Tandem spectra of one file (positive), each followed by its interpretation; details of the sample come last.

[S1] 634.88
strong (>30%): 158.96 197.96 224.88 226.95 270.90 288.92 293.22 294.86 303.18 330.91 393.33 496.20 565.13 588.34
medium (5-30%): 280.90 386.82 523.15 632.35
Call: Reads as inorganic or metal-containing ion. tR 669 s.

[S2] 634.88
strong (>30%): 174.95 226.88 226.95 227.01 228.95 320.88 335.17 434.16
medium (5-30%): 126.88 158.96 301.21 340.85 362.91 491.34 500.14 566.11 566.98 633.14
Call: Reads as inorganic or metal-containing ion. tR 692 s.

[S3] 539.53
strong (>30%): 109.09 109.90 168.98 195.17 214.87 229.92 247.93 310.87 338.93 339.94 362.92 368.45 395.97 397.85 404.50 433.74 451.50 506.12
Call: Reads as inorganic or metal-containing ion. tR 357 s.

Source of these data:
Acquired on: impact
Run details: run type: blank
Dataset: Psychotria Plant Extracts
Accession: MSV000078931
